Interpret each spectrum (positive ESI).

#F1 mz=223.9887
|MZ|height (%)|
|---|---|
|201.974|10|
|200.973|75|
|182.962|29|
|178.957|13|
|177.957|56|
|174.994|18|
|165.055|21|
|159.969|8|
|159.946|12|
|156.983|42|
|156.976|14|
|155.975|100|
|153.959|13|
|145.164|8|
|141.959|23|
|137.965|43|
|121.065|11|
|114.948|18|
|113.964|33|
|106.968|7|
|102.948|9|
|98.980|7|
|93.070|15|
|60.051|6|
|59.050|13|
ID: Likely inorganic or metal-containing ion. Observed at 2.0 min.

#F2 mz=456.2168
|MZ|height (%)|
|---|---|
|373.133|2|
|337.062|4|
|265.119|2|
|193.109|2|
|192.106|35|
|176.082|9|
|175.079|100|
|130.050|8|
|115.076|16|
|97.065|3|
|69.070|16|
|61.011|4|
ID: Small ions: 130.050 C5H8NO3+, 115.076 C6H11O2+, 69.070 C5H9+. Ranked ion formulas (unconfirmed): C21H34N3O6S+ (74% of fragment height). Observed at 1.9 min.

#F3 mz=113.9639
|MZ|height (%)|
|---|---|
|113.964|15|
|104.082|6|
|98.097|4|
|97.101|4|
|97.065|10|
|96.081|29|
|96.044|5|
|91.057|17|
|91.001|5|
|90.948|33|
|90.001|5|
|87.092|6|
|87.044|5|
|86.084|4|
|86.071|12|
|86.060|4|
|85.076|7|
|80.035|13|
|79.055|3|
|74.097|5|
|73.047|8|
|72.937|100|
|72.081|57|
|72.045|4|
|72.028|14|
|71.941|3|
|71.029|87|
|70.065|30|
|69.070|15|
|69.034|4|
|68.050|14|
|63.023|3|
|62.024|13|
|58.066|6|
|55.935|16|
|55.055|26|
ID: Probably not a sample metabolite as such: iron adduct ion, FeC2H4NO+. This scan alone may not settle the call. Observed at 2.0 min.

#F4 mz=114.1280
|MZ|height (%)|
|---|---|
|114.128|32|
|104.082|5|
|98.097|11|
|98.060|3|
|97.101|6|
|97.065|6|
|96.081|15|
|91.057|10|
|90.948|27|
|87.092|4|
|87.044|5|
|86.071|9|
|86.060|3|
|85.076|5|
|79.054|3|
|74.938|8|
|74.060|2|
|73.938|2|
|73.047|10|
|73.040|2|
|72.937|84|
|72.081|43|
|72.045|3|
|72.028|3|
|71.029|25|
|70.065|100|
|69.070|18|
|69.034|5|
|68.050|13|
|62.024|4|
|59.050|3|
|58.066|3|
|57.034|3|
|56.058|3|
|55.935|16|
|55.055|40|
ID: C7H16N+; most likely C7H15N as [M+H]+. No structure assigned. Observed at 2.0 min.
Peaks:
55.055 = C4H7+ loss of C3H9N
69.070 = C5H9+ loss of C2H7N
70.065 = C4H8N+ loss of C3H8
72.081 = C4H10N+ loss of C3H6
97.101 = C7H13+ loss of NH3
98.097 = C6H12N+ loss of CH4
114.128 = precursor

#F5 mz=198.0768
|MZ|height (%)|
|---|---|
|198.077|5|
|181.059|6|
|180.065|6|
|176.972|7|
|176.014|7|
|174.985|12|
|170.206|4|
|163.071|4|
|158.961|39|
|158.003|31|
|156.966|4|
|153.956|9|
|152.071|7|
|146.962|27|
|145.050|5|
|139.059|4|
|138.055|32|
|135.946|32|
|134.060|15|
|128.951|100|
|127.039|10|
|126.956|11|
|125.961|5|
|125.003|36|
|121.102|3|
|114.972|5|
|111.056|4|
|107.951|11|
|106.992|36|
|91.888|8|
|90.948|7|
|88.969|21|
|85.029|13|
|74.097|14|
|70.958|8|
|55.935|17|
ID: Ion formula C9H12NO4+; adduct and structure open. This scan alone may not settle the call. Some main peaks are unassigned, so the spectrum may be mixed. Observed at 2.0 min.

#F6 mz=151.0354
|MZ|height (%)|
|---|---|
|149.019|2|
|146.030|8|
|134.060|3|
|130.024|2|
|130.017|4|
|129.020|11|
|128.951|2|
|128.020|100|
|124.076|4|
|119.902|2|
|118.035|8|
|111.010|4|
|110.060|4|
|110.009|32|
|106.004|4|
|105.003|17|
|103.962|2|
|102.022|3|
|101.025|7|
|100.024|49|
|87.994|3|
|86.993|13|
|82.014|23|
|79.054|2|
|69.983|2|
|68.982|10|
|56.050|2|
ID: Probably not a sample metabolite as such: magnesium adduct ion, MgC5H7N2O2+. Observed at 1.9 min.

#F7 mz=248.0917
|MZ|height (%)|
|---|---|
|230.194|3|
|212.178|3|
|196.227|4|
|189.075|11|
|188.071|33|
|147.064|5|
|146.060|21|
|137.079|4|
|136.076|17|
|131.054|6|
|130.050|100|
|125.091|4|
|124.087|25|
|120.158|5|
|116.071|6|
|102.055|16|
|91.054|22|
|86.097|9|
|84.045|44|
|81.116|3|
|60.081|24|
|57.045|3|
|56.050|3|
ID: [M+H-H2O]+ of C13H15NO5; best candidate, uncertain: N-Phenylacetylglutamic acid, O=C(O)CCC(NC(=O)Cc1ccccc1)C(=O)O. Class: Carboxylic acids and derivatives. Observed at 2.0 min.
Peaks:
84.045 = C4H6NO+
91.054 = C7H7+
102.055 = C4H8NO2+
116.071 = C5H10NO2+
130.050 = C5H8NO3+
136.076 = C8H10NO+
146.060 = C9H8NO+
188.071 = C11H10NO2+ loss of C2H4O2
Possible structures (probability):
60% N-Phenylacetylglutamic acid, O=C(O)CCC(NC(=O)Cc1ccccc1)C(=O)O as [M+H-H2O]+
8% N-(2,6-dioxooxan-3-yl)-2-phenylacetamide, O=C(Cc1ccccc1)NC1CCC(=O)OC1=O as [M+H]+
3% 5-oxo-1-(2-phenylacetyl)pyrrolidine-2-carboxylic acid, O=C(O)C1CCC(=O)N1C(=O)Cc1ccccc1 as [M+H]+
29% not listed

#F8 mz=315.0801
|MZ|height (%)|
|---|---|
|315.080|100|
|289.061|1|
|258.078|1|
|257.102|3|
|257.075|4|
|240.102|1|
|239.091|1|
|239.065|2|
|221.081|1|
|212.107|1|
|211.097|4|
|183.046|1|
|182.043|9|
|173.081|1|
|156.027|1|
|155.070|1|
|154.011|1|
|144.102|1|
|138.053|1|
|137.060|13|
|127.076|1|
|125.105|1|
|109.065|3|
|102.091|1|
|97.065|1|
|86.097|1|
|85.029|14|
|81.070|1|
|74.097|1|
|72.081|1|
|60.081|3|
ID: [M+Na]+ of C10H16N2O8, probably EDTA, O=C(O)CN(CCN(CC(=O)O)CC(=O)O)CC(=O)O. Class: Carboxylic acids and derivatives. Observed at 2.0 min.
Peaks:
60.081 = C3H10N+
72.081 = C4H10N+
74.097 = C4H12N+
81.070 = C6H9+
85.029 = C4H5O2+
102.091 = C5H12NO+
109.065 = C7H9O+
127.076 = C7H11O2+
137.060 = C8H9O2+
144.102 = C7H14NO2+
154.011 = C4H5NNaO4+
155.070 = C8H11O3+
173.081 = C8H13O4+
182.043 = C6H9NNaO4+
239.065 = C8H12N2NaO5+ loss of C2H4O3
257.075 = C8H14N2NaO6+ loss of C2H2O2
315.080 = precursor
Possible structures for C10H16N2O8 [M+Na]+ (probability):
74% EDTA, O=C(O)CN(CCN(CC(=O)O)CC(=O)O)CC(=O)O
7% C=C(OO)N(CCN(CC(=O)O)CC(=O)O)C(=C)OO
6% O=CC(O)N(CCN(CC(=O)O)CC(=O)O)CC(=O)O
4% O=COCN(CCN(CC(=O)O)CC(=O)O)CC(=O)O
9% not listed

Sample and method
Species: Homo sapiens
Mass spectrometer: Q Exactive
Study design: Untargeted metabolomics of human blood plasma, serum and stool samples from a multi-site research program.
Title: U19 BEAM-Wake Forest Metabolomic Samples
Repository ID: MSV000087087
